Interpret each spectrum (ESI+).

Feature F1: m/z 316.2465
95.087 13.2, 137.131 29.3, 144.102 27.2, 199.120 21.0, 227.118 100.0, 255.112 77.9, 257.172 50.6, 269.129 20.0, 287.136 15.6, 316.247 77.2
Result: Losses from the precursor: C3H9N to 257.172. Retention time: 4.4 min.

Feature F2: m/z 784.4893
120.966 8.0, 146.984 8.8 (C4H4O4P+), 164.010 19.0 (C4H7NO4P+), 184.073 100.0 (C5H15NO4P+), 185.077 7.5, 226.954 16.1, 463.220 8.7, 645.474 11.6, 647.510 16.3, 784.489 29.5 (C45H71NO8P+ precursor)
Result: Best ion formula, uncertain: C45H71NO8P+. This spectrum alone may not be enough to confirm it. Confidence 0.53. Retention time: 12.2 min.

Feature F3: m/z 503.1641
188.074 8.3, 255.107 7.5 (C9H19O8+), 323.102 6.4, 341.096 8.3, 425.128 19.4 (C17H24NNaO10+•), 470.123 6.2, 485.151 100.0 (C22H26N2NaO9+), 486.142 10.6, 486.173 13.9, 503.162 24.2 (C22H28N2NaO10+ precursor)
Result: Best ion formula, uncertain: C22H28N2NaO10+. Another ion of the same compound would help confirm this. Confidence 0.64. Retention time: 3.1 min.

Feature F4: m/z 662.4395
125.001 6.5, 184.020 8.4, 184.072 100.0 (C5H15NO4P+), 185.075 11.4, 270.974 3.2, 328.128 3.3, 485.302 10.1 (C26H46O6P+), 486.278 4.1, 486.314 3.7, 600.305 3.3
Result: Likely the lipid PS O-28:2 (C34H64NO9P, [M+H]+). Confidence 0.71. Retention time: 6.8 min.

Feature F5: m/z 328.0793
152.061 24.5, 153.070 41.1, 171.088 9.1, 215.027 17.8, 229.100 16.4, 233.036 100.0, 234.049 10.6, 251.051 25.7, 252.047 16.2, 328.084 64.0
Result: Reads as calcium adduct ion (CaC13H20O7+). Confidence 0.75. Retention time: 6.6 min.

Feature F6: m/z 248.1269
102.036 1.1, 103.054 63.4 (C8H7+), 104.057 8.6, 105.073 1.1, 131.048 100.0 (C9H7O+), 132.052 13.3, 133.103 1.4, 160.025 1.2, 193.005 1.1, 219.163 1.2
Result: Best ion formula, uncertain: C14H18NO3+. Confidence 0.59. Retention time: 4.5 min.

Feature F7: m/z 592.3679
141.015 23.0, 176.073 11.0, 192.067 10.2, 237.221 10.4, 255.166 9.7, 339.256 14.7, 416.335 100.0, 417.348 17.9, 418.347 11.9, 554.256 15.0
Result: Losses from the precursor: C6H8O6 to 416.335. Retention time: 4.4 min.

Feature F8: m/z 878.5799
146.982 15.0 (C2H5NaO4P+), 184.073 100.0, 185.085 11.6, 226.952 6.3, 627.514 11.0, 628.541 7.0, 810.542 6.0, 810.597 13.9, 812.594 6.1, 878.584 5.5 (C47H86NNaO10P+ precursor)
Result: Best ion formula, uncertain: C47H86NNaO10P+. Another ion of the same compound would help confirm this. Confidence 0.70. Retention time: 7.4 min.

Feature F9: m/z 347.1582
137.057 2.8, 178.085 3.9, 206.080 8.4 (C11H12NO3+), 213.101 14.2 (C13H13N2O+), 241.095 100.0 (C14H13N2O2+), 242.101 15.8, 259.105 2.7, 269.086 4.5, 287.102 22.1 (C15H15N2O4+), 288.106 3.3
Result: Best ion formula, uncertain: C18H23N2O5+. Confidence 0.50. Retention time: 4.7 min.

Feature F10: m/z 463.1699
241.098 28.5 (C14H13N2O2+), 242.109 16.4, 255.111 100.0 (C15H15N2O2+), 256.100 74.1 (C8H18NO8+), 257.095 25.8 (C19H13O+), 258.114 12.6, 283.108 54.4 (C16H15N2O3+), 284.093 29.0 (C19H12N2O+•), 301.123 13.8, 302.100 27.1
Result: Best ion formula, uncertain: C22H27N2O9+. Confidence 0.54. Retention time: 3.2 min.

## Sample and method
Source given for the study: animalia
Mass spectrometer: maXis
Preparation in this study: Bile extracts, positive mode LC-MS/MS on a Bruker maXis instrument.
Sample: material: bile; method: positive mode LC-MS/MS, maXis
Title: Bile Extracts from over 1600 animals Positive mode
